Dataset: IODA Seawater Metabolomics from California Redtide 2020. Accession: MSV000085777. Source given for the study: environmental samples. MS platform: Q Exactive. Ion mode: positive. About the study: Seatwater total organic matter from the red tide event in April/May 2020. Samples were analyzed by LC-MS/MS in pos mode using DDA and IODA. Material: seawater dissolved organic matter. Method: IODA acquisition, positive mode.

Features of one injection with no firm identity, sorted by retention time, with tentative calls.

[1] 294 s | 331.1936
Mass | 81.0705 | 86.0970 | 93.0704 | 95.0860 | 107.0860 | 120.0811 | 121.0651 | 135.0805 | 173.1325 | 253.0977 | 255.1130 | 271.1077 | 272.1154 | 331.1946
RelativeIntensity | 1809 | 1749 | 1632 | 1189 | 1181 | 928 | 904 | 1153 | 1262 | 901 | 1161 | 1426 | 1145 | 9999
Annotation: Fragments with one fitting formula: 173.1325 C13H17+, 121.0651 C8H9O+, 120.0811 C8H10N+, 107.0860 C8H11+, 95.0860 C7H11+, 93.0704 C7H9+. Often a marker: 120.0811 (phenylalanine immonium); isomers are possible.

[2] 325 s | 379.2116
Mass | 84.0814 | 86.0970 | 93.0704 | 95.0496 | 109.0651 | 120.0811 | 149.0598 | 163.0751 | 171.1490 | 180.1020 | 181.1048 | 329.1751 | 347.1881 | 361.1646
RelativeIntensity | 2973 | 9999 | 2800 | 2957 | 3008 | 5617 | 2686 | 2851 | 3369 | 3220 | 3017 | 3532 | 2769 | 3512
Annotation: Fragments with one fitting formula: 171.1490 C9H19N2O+, 120.0811 C8H10N+, 109.0651 C7H9O+, 95.0496 C6H7O+, 93.0704 C7H9+, 86.0970 C5H12N+. Often a marker: 120.0811 (phenylalanine immonium), 86.0970 (leucine or isoleucine immonium); isomers are possible.

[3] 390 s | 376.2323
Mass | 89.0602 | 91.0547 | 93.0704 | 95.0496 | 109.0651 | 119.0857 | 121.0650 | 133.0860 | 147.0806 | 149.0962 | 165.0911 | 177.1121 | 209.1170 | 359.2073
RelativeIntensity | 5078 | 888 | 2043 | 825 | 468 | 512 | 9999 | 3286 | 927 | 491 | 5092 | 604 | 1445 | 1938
annotation | C4H9O2+ (piece *CCOCCO) | C7H7+ | C7H9+ | C6H7O+ (piece *Oc1ccccc1) | C7H9O+ (piece *COc1ccccc1) | C9H11+ | C8H9O+ (piece *CCOc1ccccc1) | - | - | C10H13O+ | C10H13O2+ (piece *CCOCCOc1ccccc1) | C8H17O4+ (piece *CCOCCOCCOCCO) | - | C18H31O7+ (NH3 lost)
Annotation: [M+NH4]+ of C18H30O7, probably OCCOCCOCCOCCOCCOCCOc1ccccc1. (p = 0.76).
Possible structures for C18H30O7 [M+NH4]+ (probability): OCCOCCOCCOCCOCCOCCOc1ccccc1 (0.76) | not listed (0.24)
